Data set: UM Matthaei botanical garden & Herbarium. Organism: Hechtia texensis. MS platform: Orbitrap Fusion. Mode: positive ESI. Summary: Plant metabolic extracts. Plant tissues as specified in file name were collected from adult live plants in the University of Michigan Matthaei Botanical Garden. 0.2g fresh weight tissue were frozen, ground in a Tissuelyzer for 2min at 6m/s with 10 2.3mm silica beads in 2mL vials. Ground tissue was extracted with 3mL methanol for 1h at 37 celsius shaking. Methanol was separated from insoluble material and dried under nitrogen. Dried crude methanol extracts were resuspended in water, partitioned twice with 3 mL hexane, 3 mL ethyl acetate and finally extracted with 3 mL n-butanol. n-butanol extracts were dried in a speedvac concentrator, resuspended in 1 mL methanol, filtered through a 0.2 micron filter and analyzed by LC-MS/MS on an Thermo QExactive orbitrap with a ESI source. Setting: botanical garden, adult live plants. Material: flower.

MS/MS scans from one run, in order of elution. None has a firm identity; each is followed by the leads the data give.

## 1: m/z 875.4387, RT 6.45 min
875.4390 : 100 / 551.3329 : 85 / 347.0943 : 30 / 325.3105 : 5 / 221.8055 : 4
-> [M+Na]+ of C44H68O16; a weak lead is Rivaloside A, CC(=O)OC1CC2(C)C(CCC3(C)C2CC=C2C4C(=O)C(C)(C)CCC4(C(=O)OC4OC(COC5OC(CO)C(O)C(O)C5O)C(O)C(O)C4O)CCC23C)C(C)(C)C1O or something close to it. Class: Prenol lipids. (p = 0.56).
Peaks:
m/z 325.3105 C21H41O2+
m/z 347.0943 C12H20NaO10+
m/z 551.3329 C32H48NaO6+
m/z 875.4390 C44H68NaO16+ precursor
Possible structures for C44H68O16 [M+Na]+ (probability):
Rivaloside A, CC(=O)OC1CC2(C)C(CCC3(C)C2CC=C2C4C(=O)C(C)(C)CCC4(C(=O)OC4OC(COC5OC(CO)C(O)C(O)C5O)C(O)C(O)C4O)CCC23C)C(C)(C)C1O (0.56)
other (0.44)

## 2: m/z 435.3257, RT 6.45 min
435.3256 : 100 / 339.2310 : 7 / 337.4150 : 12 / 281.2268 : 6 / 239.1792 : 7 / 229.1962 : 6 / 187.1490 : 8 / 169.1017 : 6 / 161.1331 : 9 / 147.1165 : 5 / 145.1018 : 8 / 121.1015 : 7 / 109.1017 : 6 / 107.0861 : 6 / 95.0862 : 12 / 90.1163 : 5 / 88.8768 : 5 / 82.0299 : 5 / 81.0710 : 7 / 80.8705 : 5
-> Ion formula probably C30H43O2+. (p = 0.76).
Peaks:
m/z 95.0862 C7H11+
m/z 107.0861 C8H11+
m/z 109.1017 C8H13+
m/z 121.1015 C9H13+
m/z 145.1018 C11H13+
m/z 147.1165 C11H15+
m/z 161.1331 C12H17+
m/z 169.1017 C13H13+
m/z 187.1490 C14H19+
m/z 229.1962 C17H25+
m/z 239.1792 C18H23+
m/z 281.2268 C21H29+
m/z 339.2310 C23H31O2+ loss of C7H12
m/z 435.3256 C30H43O2+ precursor

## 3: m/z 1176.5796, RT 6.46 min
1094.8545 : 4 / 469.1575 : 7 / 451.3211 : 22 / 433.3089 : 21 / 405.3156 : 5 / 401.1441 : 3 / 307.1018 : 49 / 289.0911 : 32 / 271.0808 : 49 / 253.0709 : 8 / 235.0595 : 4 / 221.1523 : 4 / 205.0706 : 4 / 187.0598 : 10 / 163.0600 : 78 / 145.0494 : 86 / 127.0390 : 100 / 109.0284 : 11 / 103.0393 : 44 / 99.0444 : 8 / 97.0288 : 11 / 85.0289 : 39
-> C56H90NO25+; most likely C56H86O25 as [M+NH4]+. No structure assigned. Class: Prenol lipids. (p = 0.84).
Peaks:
m/z 85.0289 C4H5O2+
m/z 97.0288 C5H5O2+
m/z 99.0444 C5H7O2+
m/z 103.0393 C4H7O3+
m/z 109.0284 C6H5O2+
m/z 145.0494 C6H9O4+
m/z 163.0600 C6H11O5+
m/z 187.0598 C8H11O5+
m/z 205.0706 C8H13O6+
m/z 235.0595 C12H11O5+
m/z 253.0709 C12H13O6+
m/z 271.0808 C12H15O7+
m/z 289.0911 C12H17O8+
m/z 307.1018 C12H19O9+
m/z 405.3156 C29H41O+
m/z 433.3089 C30H41O2+
m/z 451.3211 C30H43O3+

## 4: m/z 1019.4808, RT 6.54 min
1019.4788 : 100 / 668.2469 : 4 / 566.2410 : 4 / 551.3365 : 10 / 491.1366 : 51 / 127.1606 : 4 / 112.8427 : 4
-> Ion formula probably C50H76NaO20+. (p = 0.57)

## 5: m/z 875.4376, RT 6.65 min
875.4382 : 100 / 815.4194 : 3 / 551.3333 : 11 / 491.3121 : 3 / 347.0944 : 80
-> Ion formula probably C44H68NaO16+. Class: Prenol lipids. (p = 0.54).
Peaks:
m/z 347.0944 C12H20NaO10+
m/z 551.3333 C32H48NaO6+
m/z 875.4382 C44H68NaO16+ precursor
Possible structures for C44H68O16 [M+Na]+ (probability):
Rivaloside A, CC(=O)OC1CC2(C)C(CCC3(C)C2CC=C2C4C(=O)C(C)(C)CCC4(C(=O)OC4OC(COC5OC(CO)C(O)C(O)C5O)C(O)C(O)C4O)CCC23C)C(C)(C)C1O (0.11)
other (0.89)

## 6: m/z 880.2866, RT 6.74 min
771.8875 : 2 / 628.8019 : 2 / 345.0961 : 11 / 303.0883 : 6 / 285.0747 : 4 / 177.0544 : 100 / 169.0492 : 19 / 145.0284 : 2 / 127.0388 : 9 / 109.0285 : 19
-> [M+NH4]+ of C40H46O21; a weak lead is COc1cc(C=CC(=O)OCC2OC(COC(C)=O)(OC3OC(COC(C)=O)C(O)C(OC(C)=O)C3OC(C)=O)C(OC(=O)C=Cc3ccc(O)c(OC)c3)C2O)ccc1O or something close to it. Class: Carboxylic acids and derivatives. (p = 0.53).
Peaks:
m/z 109.0285 C6H5O2+
m/z 169.0492 C8H9O4+
m/z 177.0544 C10H9O3+
m/z 285.0747 C16H13O5+
m/z 345.0961 C18H17O7+
Possible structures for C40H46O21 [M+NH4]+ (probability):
COc1cc(C=CC(=O)OCC2OC(COC(C)=O)(OC3OC(COC(C)=O)C(OC(C)=O)C(O)C3OC(C)=O)C(OC(=O)C=Cc3ccc(O)c(OC)c3)C2O)ccc1O (0.30)
COc1cc(C=CC(=O)OCC2OC(COC(C)=O)(OC3OC(COC(C)=O)C(O)C(OC(C)=O)C3OC(C)=O)C(OC(=O)C=Cc3ccc(O)c(OC)c3)C2O)ccc1O (0.19)
COc1cc(C=CC(=O)OCC2OC(COC(C)=O)(OC3OC(COC(C)=O)C(OC(C)=O)C(OC(C)=O)C3O)C(OC(=O)C=Cc3ccc(O)c(OC)c3)C2O)ccc1O (0.09)
other (0.42)

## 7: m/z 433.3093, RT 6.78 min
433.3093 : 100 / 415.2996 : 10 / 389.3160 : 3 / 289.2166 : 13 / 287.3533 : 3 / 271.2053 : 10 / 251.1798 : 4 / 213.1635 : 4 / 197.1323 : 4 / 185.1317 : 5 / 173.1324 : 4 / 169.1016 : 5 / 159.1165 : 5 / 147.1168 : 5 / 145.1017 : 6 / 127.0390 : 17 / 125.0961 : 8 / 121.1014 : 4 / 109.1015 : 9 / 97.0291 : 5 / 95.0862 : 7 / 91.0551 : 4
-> Composition C30H41O2+; not identified further. This ion alone may not settle the call. (p = 0.93).
Peaks:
m/z 91.0551 C7H7+
m/z 95.0862 C7H11+
m/z 97.0291 C5H5O2+
m/z 109.1015 C8H13+
m/z 121.1014 C9H13+
m/z 125.0961 C8H13O+
m/z 145.1017 C11H13+
m/z 147.1168 C11H15+
m/z 159.1165 C12H15+
m/z 169.1016 C13H13+
m/z 173.1324 C13H17+
m/z 197.1323 C15H17+
m/z 213.1635 C16H21+
m/z 251.1798 C19H23+
m/z 271.2053 C19H27O+
m/z 289.2166 C19H29O2+
m/z 415.2996 C30H39O+ loss of H2O
m/z 433.3093 C30H41O2+ precursor

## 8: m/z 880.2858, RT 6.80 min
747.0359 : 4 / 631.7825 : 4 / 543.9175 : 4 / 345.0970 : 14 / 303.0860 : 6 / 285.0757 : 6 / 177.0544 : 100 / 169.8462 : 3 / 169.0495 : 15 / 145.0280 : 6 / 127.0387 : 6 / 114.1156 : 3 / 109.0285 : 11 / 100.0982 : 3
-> [M+NH4]+ of C40H46O21; a weak lead is COc1cc(C=CC(=O)OCC2OC(COC(C)=O)(OC3OC(COC(C)=O)C(O)C(OC(C)=O)C3OC(C)=O)C(OC(=O)C=Cc3ccc(O)c(OC)c3)C2O)ccc1O or something close to it. Class: Carboxylic acids and derivatives. (p = 0.53).
Peaks:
m/z 109.0285 C6H5O2+
m/z 145.0280 C9H5O2+
m/z 169.0495 C8H9O4+
m/z 177.0544 C10H9O3+
m/z 285.0757 C16H13O5+
m/z 303.0860 C16H15O6+
m/z 345.0970 C18H17O7+
Possible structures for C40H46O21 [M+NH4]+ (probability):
COc1cc(C=CC(=O)OCC2OC(COC(C)=O)(OC3OC(COC(C)=O)C(OC(C)=O)C(O)C3OC(C)=O)C(OC(=O)C=Cc3ccc(O)c(OC)c3)C2O)ccc1O (0.30)
COc1cc(C=CC(=O)OCC2OC(COC(C)=O)(OC3OC(COC(C)=O)C(O)C(OC(C)=O)C3OC(C)=O)C(OC(=O)C=Cc3ccc(O)c(OC)c3)C2O)ccc1O (0.19)
COc1cc(C=CC(=O)OCC2OC(COC(C)=O)(OC3OC(COC(C)=O)C(OC(C)=O)C(OC(C)=O)C3O)C(OC(=O)C=Cc3ccc(O)c(OC)c3)C2O)ccc1O (0.09)
other (0.42)

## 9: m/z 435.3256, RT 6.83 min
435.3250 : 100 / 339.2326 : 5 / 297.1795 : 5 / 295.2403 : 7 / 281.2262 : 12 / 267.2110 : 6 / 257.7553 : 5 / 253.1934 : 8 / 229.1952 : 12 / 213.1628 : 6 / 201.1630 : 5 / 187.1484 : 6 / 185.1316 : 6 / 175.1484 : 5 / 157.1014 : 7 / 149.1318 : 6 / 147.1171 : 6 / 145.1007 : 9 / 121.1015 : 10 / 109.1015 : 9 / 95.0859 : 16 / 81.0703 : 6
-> Composition C30H43O2+; not identified further. A better scan would help confirm this. (p = 0.98).
Peaks:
m/z 81.0703 C6H9+
m/z 95.0859 C7H11+
m/z 109.1015 C8H13+
m/z 121.1015 C9H13+
m/z 145.1007 C11H13+
m/z 147.1171 C11H15+
m/z 149.1318 C11H17+
m/z 157.1014 C12H13+
m/z 175.1484 C13H19+
m/z 187.1484 C14H19+
m/z 201.1630 C15H21+
m/z 229.1952 C17H25+
m/z 267.2110 C20H27+
m/z 281.2262 C21H29+
m/z 339.2326 C23H31O2+ loss of C7H12
m/z 435.3250 C30H43O2+ precursor
Possible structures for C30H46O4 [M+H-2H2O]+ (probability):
15-hydroxy-ganoderic acid S, CC(=CCCC(C)C1CC(O)C2(C)C3=CCC4C(C)(CCC(O)C4(C)C)C3=CCC12C)C(=O)O (0.10)
other (0.90)

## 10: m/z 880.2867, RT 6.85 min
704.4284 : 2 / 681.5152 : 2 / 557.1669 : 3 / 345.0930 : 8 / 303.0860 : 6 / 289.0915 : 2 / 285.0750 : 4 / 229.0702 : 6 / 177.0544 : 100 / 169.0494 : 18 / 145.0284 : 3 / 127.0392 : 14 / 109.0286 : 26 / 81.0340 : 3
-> [M+NH4]+ of C40H46O21; a weak lead is COc1cc(C=CC(=O)OCC2OC(COC(C)=O)(OC3OC(COC(C)=O)C(O)C(OC(C)=O)C3OC(C)=O)C(OC(=O)C=Cc3ccc(O)c(OC)c3)C2O)ccc1O or something close to it. Class: Carboxylic acids and derivatives. (p = 0.53).
Peaks:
m/z 109.0286 C6H5O2+
m/z 169.0494 C8H9O4+
m/z 177.0544 C10H9O3+
m/z 229.0702 C10H13O6+
m/z 303.0860 C16H15O6+
m/z 345.0930 C25H13O2+
Possible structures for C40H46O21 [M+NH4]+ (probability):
COc1cc(C=CC(=O)OCC2OC(COC(C)=O)(OC3OC(COC(C)=O)C(OC(C)=O)C(O)C3OC(C)=O)C(OC(=O)C=Cc3ccc(O)c(OC)c3)C2O)ccc1O (0.30)
COc1cc(C=CC(=O)OCC2OC(COC(C)=O)(OC3OC(COC(C)=O)C(O)C(OC(C)=O)C3OC(C)=O)C(OC(=O)C=Cc3ccc(O)c(OC)c3)C2O)ccc1O (0.19)
COc1cc(C=CC(=O)OCC2OC(COC(C)=O)(OC3OC(COC(C)=O)C(OC(C)=O)C(OC(C)=O)C3O)C(OC(=O)C=Cc3ccc(O)c(OC)c3)C2O)ccc1O (0.09)
other (0.42)

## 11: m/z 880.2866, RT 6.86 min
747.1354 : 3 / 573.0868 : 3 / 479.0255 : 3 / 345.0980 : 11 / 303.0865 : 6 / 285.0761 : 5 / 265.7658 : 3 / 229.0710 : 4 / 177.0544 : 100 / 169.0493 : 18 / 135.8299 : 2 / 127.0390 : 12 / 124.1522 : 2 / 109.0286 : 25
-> [M+NH4]+ of C40H46O21; a weak lead is COc1cc(C=CC(=O)OCC2OC(COC(C)=O)(OC3OC(COC(C)=O)C(O)C(OC(C)=O)C3OC(C)=O)C(OC(=O)C=Cc3ccc(O)c(OC)c3)C2O)ccc1O or something close to it. (p = 0.53).
Peaks:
m/z 109.0286 C6H5O2+
m/z 169.0493 C8H9O4+
m/z 177.0544 C10H9O3+
m/z 229.0710 C10H13O6+
m/z 285.0761 C16H13O5+
m/z 303.0865 C16H15O6+
m/z 345.0980 C18H17O7+
Possible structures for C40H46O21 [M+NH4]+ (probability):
COc1cc(C=CC(=O)OCC2OC(COC(C)=O)(OC3OC(COC(C)=O)C(OC(C)=O)C(O)C3OC(C)=O)C(OC(=O)C=Cc3ccc(O)c(OC)c3)C2O)ccc1O (0.30)
COc1cc(C=CC(=O)OCC2OC(COC(C)=O)(OC3OC(COC(C)=O)C(O)C(OC(C)=O)C3OC(C)=O)C(OC(=O)C=Cc3ccc(O)c(OC)c3)C2O)ccc1O (0.19)
COc1cc(C=CC(=O)OCC2OC(COC(C)=O)(OC3OC(COC(C)=O)C(OC(C)=O)C(OC(C)=O)C3O)C(OC(=O)C=Cc3ccc(O)c(OC)c3)C2O)ccc1O (0.09)
other (0.42)

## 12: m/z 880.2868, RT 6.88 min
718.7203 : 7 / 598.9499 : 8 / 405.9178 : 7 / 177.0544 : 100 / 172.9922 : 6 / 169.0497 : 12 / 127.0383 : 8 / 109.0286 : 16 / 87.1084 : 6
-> [M+NH4]+ of C40H46O21; a weak lead is COc1cc(C=CC(=O)OCC2OC(COC(C)=O)(OC3OC(COC(C)=O)C(O)C(OC(C)=O)C3OC(C)=O)C(OC(=O)C=Cc3ccc(O)c(OC)c3)C2O)ccc1O or something close to it. Class: Carboxylic acids and derivatives. (p = 0.52).
Peaks:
m/z 109.0286 C6H5O2+
m/z 169.0497 C8H9O4+
m/z 172.9922 C2H5O9+
m/z 177.0544 C10H9O3+
Possible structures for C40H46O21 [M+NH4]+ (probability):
COc1cc(C=CC(=O)OCC2OC(COC(C)=O)(OC3OC(COC(C)=O)C(OC(C)=O)C(O)C3OC(C)=O)C(OC(=O)C=Cc3ccc(O)c(OC)c3)C2O)ccc1O (0.30)
COc1cc(C=CC(=O)OCC2OC(COC(C)=O)(OC3OC(COC(C)=O)C(O)C(OC(C)=O)C3OC(C)=O)C(OC(=O)C=Cc3ccc(O)c(OC)c3)C2O)ccc1O (0.19)
COc1cc(C=CC(=O)OCC2OC(COC(C)=O)(OC3OC(COC(C)=O)C(OC(C)=O)C(OC(C)=O)C3O)C(OC(=O)C=Cc3ccc(O)c(OC)c3)C2O)ccc1O (0.09)
other (0.42)

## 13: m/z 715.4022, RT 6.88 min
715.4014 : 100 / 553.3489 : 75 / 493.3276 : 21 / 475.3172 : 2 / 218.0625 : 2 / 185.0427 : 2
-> C38H60NaO11+; most likely C38H60O11 as [M+Na]+. No structure assigned. (p = 0.77).
Peaks:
m/z 493.3276 C30H46NaO4+
m/z 553.3489 C32H50NaO6+
m/z 715.4014 C38H60NaO11+ precursor
Possible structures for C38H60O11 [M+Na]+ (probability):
Hebelomic Acid A, CC(=O)OC1C(OC(=O)CC(C)(O)CC(=O)O)CC2(C)C3=C(CCC2C1(C)C)C1(C)CCC(C2CCC(C(C)(C)O)OC2O)C1(C)C(O)C3 (0.46)
other (0.54)

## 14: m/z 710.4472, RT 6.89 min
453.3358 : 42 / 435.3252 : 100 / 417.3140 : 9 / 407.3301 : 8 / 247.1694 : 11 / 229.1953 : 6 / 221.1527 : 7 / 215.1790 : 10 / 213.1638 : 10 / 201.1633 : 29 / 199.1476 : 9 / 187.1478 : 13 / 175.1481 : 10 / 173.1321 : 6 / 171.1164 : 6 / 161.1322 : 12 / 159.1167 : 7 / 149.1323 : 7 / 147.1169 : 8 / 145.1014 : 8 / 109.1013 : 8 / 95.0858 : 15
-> C38H64NO11+; most likely C38H60O11 as [M+NH4]+. No structure assigned. Class: Prenol lipids. (p = 0.99).
Peaks:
m/z 95.0858 C7H11+
m/z 109.1013 C8H13+
m/z 145.1014 C11H13+
m/z 147.1169 C11H15+
m/z 149.1323 C11H17+
m/z 159.1167 C12H15+
m/z 161.1322 C12H17+
m/z 171.1164 C13H15+
m/z 173.1321 C13H17+
m/z 175.1481 C13H19+
m/z 187.1478 C14H19+
m/z 199.1476 C15H19+
m/z 201.1633 C15H21+
m/z 213.1638 C16H21+
m/z 215.1790 C16H23+
m/z 221.1527 C14H21O2+
m/z 229.1953 C17H25+
m/z 247.1694 C16H23O2+
m/z 407.3301 C29H43O+
m/z 453.3358 C30H45O3+

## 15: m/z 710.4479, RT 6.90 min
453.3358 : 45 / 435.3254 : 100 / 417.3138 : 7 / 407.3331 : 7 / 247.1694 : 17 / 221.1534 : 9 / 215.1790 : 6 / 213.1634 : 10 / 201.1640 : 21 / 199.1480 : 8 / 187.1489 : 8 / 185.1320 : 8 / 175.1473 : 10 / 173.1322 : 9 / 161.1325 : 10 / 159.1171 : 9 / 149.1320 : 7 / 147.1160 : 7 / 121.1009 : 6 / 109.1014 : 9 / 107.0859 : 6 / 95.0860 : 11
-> C38H64NO11+; most likely C38H60O11 as [M+NH4]+. No structure assigned. Class: Prenol lipids. (p = 0.98).
Peaks:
m/z 95.0860 C7H11+
m/z 107.0859 C8H11+
m/z 109.1014 C8H13+
m/z 121.1009 C9H13+
m/z 147.1160 C11H15+
m/z 149.1320 C11H17+
m/z 159.1171 C12H15+
m/z 161.1325 C12H17+
m/z 173.1322 C13H17+
m/z 185.1320 C14H17+
m/z 187.1489 C14H19+
m/z 199.1480 C15H19+
m/z 201.1640 C15H21+
m/z 213.1634 C16H21+
m/z 215.1790 C16H23+
m/z 221.1534 C14H21O2+
m/z 247.1694 C16H23O2+
m/z 407.3331 C29H43O+
m/z 453.3358 C30H45O3+

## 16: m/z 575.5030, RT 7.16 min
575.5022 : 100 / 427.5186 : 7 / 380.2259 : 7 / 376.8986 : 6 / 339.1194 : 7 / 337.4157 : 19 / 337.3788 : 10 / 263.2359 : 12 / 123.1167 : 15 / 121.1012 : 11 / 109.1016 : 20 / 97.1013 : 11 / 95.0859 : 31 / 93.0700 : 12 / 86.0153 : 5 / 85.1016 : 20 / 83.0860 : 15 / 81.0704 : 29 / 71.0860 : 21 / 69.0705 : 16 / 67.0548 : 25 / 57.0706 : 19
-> C37H67O4+; most likely C37H68O5 as [M+H-H2O]+. No structure assigned. Class: Glycerolipids. (p = 0.90).
Peaks:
m/z 57.0706 C4H9+
m/z 67.0548 C5H7+
m/z 69.0705 C5H9+
m/z 71.0860 C5H11+
m/z 81.0704 C6H9+
m/z 83.0860 C6H11+
m/z 85.1016 C6H13+
m/z 93.0700 C7H9+
m/z 95.0859 C7H11+
m/z 97.1013 C7H13+
m/z 109.1016 C8H13+
m/z 121.1012 C9H13+
m/z 123.1167 C9H15+
m/z 263.2359 C18H31O+
m/z 575.5022 C37H67O4+ precursor

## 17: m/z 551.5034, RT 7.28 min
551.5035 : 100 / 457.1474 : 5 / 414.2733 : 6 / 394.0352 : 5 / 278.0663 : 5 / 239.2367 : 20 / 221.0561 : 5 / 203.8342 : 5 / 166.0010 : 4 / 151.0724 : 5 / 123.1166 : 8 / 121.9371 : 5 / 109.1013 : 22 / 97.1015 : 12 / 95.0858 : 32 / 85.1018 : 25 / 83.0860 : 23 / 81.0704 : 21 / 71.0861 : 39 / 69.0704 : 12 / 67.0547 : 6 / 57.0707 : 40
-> Ion formula probably C35H67O4+.
Peaks:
m/z 57.0707 C4H9+
m/z 67.0547 C5H7+
m/z 69.0704 C5H9+
m/z 71.0861 C5H11+
m/z 81.0704 C6H9+
m/z 83.0860 C6H11+
m/z 85.1018 C6H13+
m/z 95.0858 C7H11+
m/z 97.1015 C7H13+
m/z 109.1013 C8H13+
m/z 123.1166 C9H15+
m/z 239.2367 C16H31O+
m/z 551.5035 C35H67O4+ precursor

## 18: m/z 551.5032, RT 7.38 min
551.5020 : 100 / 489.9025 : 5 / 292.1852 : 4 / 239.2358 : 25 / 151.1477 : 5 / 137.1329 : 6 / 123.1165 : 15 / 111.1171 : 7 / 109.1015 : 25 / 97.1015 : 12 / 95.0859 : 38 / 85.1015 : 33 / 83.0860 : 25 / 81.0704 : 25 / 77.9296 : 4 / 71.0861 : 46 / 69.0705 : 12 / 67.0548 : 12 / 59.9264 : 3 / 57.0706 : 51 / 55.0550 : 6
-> Ion formula probably C35H67O4+.
Peaks:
m/z 55.0550 C4H7+
m/z 57.0706 C4H9+
m/z 67.0548 C5H7+
m/z 69.0705 C5H9+
m/z 71.0861 C5H11+
m/z 81.0704 C6H9+
m/z 83.0860 C6H11+
m/z 85.1015 C6H13+
m/z 95.0859 C7H11+
m/z 97.1015 C7H13+
m/z 109.1015 C8H13+
m/z 111.1171 C8H15+
m/z 123.1165 C9H15+
m/z 137.1329 C10H17+
m/z 151.1477 C11H19+
m/z 551.5020 C35H67O4+ precursor

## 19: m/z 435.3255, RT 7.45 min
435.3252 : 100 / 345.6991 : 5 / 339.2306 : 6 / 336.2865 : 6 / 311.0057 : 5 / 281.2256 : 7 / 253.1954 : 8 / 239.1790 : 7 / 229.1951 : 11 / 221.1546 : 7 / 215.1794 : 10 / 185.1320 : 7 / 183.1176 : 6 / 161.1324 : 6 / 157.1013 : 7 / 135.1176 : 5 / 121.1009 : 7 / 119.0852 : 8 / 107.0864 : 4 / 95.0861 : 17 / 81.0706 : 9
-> Ion formula probably C30H43O2+. (p = 0.89).
Peaks:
m/z 81.0706 C6H9+
m/z 95.0861 C7H11+
m/z 107.0864 C8H11+
m/z 119.0852 C9H11+
m/z 121.1009 C9H13+
m/z 135.1176 C10H15+
m/z 157.1013 C12H13+
m/z 161.1324 C12H17+
m/z 183.1176 C14H15+
m/z 185.1320 C14H17+
m/z 215.1794 C16H23+
m/z 221.1546 C14H21O2+
m/z 229.1951 C17H25+
m/z 239.1790 C18H23+
m/z 253.1954 C19H25+
m/z 281.2256 C21H29+
m/z 339.2306 C23H31O2+ loss of C7H12
m/z 435.3252 C30H43O2+ precursor

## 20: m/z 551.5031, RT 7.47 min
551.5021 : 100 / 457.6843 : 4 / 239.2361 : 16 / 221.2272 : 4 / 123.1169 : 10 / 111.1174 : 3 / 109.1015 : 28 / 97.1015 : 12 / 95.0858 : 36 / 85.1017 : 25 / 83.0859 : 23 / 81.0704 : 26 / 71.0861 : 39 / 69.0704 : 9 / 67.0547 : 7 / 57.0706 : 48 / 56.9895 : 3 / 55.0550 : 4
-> Ion formula probably C35H67O4+.
Peaks:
m/z 55.0550 C4H7+
m/z 57.0706 C4H9+
m/z 67.0547 C5H7+
m/z 69.0704 C5H9+
m/z 71.0861 C5H11+
m/z 81.0704 C6H9+
m/z 83.0859 C6H11+
m/z 85.1017 C6H13+
m/z 95.0858 C7H11+
m/z 97.1015 C7H13+
m/z 109.1015 C8H13+
m/z 111.1174 C8H15+
m/z 123.1169 C9H15+
m/z 221.2272 C16H29+
m/z 239.2361 C16H31O+
m/z 551.5021 C35H67O4+ precursor

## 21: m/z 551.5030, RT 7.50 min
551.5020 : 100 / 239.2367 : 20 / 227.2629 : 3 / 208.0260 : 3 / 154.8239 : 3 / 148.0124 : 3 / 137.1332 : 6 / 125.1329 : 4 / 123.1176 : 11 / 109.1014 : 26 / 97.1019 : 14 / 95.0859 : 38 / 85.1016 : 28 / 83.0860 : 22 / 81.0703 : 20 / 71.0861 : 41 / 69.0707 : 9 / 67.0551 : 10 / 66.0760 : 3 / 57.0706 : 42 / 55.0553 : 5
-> Ion formula probably C35H67O4+.
Peaks:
m/z 55.0553 C4H7+
m/z 57.0706 C4H9+
m/z 67.0551 C5H7+
m/z 69.0707 C5H9+
m/z 71.0861 C5H11+
m/z 81.0703 C6H9+
m/z 83.0860 C6H11+
m/z 85.1016 C6H13+
m/z 95.0859 C7H11+
m/z 97.1019 C7H13+
m/z 109.1014 C8H13+
m/z 123.1176 C9H15+
m/z 125.1329 C9H17+
m/z 137.1332 C10H17+
m/z 239.2367 C16H31O+
m/z 551.5020 C35H67O4+ precursor

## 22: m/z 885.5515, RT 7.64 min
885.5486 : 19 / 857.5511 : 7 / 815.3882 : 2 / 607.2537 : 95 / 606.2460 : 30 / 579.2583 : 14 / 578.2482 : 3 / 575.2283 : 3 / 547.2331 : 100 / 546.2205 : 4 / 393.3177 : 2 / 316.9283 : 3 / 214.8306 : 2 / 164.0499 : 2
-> [M+H]+ of C55H72N4O6; a weak lead is Pheophytin-b, C=Cc1c(C)c2cc3nc(c4c5[nH]c(cc6nc(cc1[nH]2)C(C=O)=C6CC)c(C)c5C(=O)C4C(=O)OC)C(CCC(=O)OCC=C(C)CCCC(C)CCCC(C)CCCC(C)C)C3C or something close to it. Class: Tetrapyrroles and derivatives. (p = 0.67).
Peaks:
m/z 547.2331 C33H31N4O4+
m/z 579.2583 C34H35N4O5+
m/z 606.2460 C35H34N4O6+•
m/z 607.2537 C35H35N4O6+
m/z 885.5486 C55H73N4O6+ precursor
Possible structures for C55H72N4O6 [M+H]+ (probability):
Pheophytin-b, C=Cc1c(C)c2cc3nc(c4c5[nH]c(cc6nc(cc1[nH]2)C(C=O)=C6CC)c(C)c5C(=O)C4C(=O)OC)C(CCC(=O)OCC=C(C)CCCC(C)CCCC(C)CCCC(C)C)C3C (0.67)
other (0.33)
